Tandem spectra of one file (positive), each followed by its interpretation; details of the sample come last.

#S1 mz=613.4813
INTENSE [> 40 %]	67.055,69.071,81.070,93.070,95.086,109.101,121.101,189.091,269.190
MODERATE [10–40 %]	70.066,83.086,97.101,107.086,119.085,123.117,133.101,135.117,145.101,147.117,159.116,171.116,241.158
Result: Small ions: 171.116 C13H15+, 159.116 C12H15+, 147.117 C11H15+, 145.101 C11H13+, 135.117 C10H15+, 133.101 C10H13+, 123.117 C9H15+, 121.101 C9H13+, 119.085 C9H11+, 109.101 C8H13+, 107.086 C8H11+, 97.101 C7H13+, 95.086 C7H11+. RT = 3775 s

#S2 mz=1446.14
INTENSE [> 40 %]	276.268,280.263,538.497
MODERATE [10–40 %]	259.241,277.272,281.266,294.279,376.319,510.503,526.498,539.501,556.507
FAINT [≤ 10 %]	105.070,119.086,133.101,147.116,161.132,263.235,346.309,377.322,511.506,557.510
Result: Small ions: 161.132 C12H17+, 147.116 C11H15+, 133.101 C10H13+, 105.070 C8H9+. RT = 3776 s

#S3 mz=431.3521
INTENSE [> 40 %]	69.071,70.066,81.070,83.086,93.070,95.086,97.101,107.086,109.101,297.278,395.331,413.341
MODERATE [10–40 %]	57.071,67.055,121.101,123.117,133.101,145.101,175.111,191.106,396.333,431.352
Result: Small ions: 145.101 C11H13+, 133.101 C10H13+, 123.117 C9H15+, 121.101 C9H13+, 109.101 C8H13+, 107.086 C8H11+, 97.101 C7H13+, 95.086 C7H11+. RT = 3781 s

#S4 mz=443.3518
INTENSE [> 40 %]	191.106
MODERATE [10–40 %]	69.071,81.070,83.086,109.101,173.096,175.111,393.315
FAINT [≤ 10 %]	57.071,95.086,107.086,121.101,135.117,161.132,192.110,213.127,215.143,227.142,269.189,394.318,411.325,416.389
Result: Small ions: 109.101 C8H13+, 107.086 C8H11+. RT = 3786 s

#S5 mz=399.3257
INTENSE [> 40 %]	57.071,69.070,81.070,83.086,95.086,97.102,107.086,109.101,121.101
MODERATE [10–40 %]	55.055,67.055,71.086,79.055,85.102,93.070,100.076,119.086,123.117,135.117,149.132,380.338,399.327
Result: Small ions: 149.132 C11H17+, 135.117 C10H15+, 123.117 C9H15+, 121.101 C9H13+, 119.086 C9H11+, 109.101 C8H13+, 107.086 C8H11+, 100.076 C5H10NO+, 97.102 C7H13+, 95.086 C7H11+, 93.070 C7H9+, 85.102 C6H13+. RT = 3795 s

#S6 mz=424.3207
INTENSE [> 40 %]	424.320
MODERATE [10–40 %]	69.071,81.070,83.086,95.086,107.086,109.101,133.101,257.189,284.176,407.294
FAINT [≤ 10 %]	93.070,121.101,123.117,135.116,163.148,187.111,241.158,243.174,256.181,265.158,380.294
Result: Small ions: 163.148 C12H19+, 135.116 C10H15+, 133.101 C10H13+, 123.117 C9H15+, 121.101 C9H13+, 109.101 C8H13+, 107.086 C8H11+, 95.086 C7H11+, 93.070 C7H9+. RT = 3800 s

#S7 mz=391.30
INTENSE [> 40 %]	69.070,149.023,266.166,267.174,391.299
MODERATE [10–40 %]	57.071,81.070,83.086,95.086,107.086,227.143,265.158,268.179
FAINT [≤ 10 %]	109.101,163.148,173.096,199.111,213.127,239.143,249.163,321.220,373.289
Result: Small ions: 163.148 C12H19+, 109.101 C8H13+, 107.086 C8H11+. RT = 3812 s

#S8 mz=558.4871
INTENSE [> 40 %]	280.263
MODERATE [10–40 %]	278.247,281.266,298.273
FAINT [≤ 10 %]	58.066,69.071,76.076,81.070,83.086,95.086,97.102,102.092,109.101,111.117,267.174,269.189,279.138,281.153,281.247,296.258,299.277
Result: Unknown. RT = 3816 s

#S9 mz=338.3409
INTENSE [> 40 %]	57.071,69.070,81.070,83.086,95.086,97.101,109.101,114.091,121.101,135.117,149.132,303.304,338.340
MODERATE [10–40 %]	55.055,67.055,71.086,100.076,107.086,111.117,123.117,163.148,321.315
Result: Small ions: 135.117 C10H15+, 123.117 C9H15+, 121.101 C9H13+, 114.091 C6H12NO+, 111.117 C8H15+, 109.101 C8H13+, 107.086 C8H11+, 100.076 C5H10NO+, 97.101 C7H13+, 95.086 C7H11+. RT = 3819 s

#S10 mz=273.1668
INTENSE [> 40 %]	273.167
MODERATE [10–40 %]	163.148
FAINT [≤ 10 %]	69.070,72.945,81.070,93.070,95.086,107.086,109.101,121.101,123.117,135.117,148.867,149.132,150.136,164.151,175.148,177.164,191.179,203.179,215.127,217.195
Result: Small ions: 163.148 C12H19+, 149.132 C11H17+, 135.117 C10H15+, 121.101 C9H13+, 109.101 C8H13+, 107.086 C8H11+. RT = 3825 s

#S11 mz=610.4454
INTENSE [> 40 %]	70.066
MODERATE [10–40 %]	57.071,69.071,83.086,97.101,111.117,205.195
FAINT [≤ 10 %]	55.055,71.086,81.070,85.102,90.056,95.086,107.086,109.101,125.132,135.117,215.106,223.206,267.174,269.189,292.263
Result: Small ions: 125.132 C9H17+, 111.117 C8H15+, 97.101 C7H13+. RT = 3840 s

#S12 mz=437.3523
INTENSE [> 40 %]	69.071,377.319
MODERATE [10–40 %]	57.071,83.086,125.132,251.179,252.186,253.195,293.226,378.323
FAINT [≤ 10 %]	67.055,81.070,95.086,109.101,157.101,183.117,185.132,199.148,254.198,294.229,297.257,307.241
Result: Small ions: 157.101 C12H13+, 125.132 C9H17+. RT = 3862 s

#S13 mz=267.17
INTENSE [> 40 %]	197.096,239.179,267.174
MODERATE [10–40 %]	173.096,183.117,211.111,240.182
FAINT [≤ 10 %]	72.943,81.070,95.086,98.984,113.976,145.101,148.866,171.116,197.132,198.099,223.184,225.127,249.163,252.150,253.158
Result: Small ions: 171.116 C13H15+, 145.101 C11H13+, 95.086 C7H11+. RT = 3874 s

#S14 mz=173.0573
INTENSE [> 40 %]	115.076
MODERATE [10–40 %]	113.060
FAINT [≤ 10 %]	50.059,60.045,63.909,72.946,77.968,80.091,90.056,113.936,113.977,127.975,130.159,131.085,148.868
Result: Unknown. RT = 3894 s

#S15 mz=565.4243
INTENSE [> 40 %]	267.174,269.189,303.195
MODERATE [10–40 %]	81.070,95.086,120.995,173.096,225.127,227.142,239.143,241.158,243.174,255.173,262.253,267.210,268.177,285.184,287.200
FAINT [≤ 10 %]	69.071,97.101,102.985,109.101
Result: Small ions: 109.101 C8H13+, 97.101 C7H13+, 95.086 C7H11+. RT = 3913 s

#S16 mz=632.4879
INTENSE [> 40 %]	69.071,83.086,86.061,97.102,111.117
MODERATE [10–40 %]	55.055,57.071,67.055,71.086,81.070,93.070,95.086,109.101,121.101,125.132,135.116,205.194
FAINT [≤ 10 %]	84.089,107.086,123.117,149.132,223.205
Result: Small ions: 149.132 C11H17+, 135.116 C10H15+, 125.132 C9H17+, 123.117 C9H15+, 121.101 C9H13+, 111.117 C8H15+, 109.101 C8H13+, 107.086 C8H11+, 97.102 C7H13+, 95.086 C7H11+, 93.070 C7H9+. RT = 3932 s

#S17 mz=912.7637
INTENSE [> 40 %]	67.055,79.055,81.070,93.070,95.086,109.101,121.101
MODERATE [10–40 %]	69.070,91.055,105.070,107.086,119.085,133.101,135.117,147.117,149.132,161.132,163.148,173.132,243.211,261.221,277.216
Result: Small ions: 173.132 C13H17+, 163.148 C12H19+, 161.132 C12H17+, 149.132 C11H17+, 147.117 C11H15+, 135.117 C10H15+, 133.101 C10H13+, 121.101 C9H13+, 119.085 C9H11+, 109.101 C8H13+, 107.086 C8H11+, 105.070 C8H9+, 95.086 C7H11+, 93.070 C7H9+, 91.055 C7H7+. RT = 3938 s

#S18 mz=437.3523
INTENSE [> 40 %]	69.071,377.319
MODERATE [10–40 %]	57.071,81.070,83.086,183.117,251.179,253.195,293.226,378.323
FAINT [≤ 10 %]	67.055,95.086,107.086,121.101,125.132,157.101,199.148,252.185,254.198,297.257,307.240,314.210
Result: Small ions: 157.101 C12H13+, 125.132 C9H17+, 107.086 C8H11+, 95.086 C7H11+, 81.070 C6H9+. RT = 3938 s

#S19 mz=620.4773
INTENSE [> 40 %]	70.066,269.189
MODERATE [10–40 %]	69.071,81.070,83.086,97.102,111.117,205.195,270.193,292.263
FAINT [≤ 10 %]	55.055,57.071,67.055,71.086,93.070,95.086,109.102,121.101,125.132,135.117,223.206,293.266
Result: Small ions: 125.132 C9H17+, 111.117 C8H15+, 109.102 C8H13+, 97.102 C7H13+. RT = 3947 s

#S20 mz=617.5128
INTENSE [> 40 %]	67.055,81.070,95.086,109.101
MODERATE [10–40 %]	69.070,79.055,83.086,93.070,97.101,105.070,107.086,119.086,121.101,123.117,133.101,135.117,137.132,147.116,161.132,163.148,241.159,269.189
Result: Small ions: 163.148 C12H19+, 161.132 C12H17+, 147.116 C11H15+, 137.132 C10H17+, 135.117 C10H15+, 133.101 C10H13+, 123.117 C9H15+, 121.101 C9H13+, 119.086 C9H11+, 109.101 C8H13+, 107.086 C8H11+, 105.070 C8H9+, 97.101 C7H13+, 95.086 C7H11+, 93.070 C7H9+. RT = 3954 s

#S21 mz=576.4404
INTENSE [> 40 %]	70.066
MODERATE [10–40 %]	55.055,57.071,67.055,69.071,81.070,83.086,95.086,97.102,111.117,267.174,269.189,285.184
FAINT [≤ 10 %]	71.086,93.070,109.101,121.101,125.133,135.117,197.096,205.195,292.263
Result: Small ions: 135.117 C10H15+, 125.133 C9H17+, 121.101 C9H13+, 111.117 C8H15+, 109.101 C8H13+. RT = 3955 s

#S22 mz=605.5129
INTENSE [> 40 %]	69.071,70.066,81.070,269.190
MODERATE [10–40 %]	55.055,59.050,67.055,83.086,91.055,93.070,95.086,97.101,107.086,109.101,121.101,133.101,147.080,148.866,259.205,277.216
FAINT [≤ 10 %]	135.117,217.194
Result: Small ions: 147.080 C10H11O+, 135.117 C10H15+, 133.101 C10H13+, 121.101 C9H13+, 109.101 C8H13+, 107.086 C8H11+, 97.101 C7H13+, 93.070 C7H9+. RT = 3957 s

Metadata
Organism or sample type: Aspergillus wentii
Instrument: Q Exactive
Dataset: FAC-MS A terreus
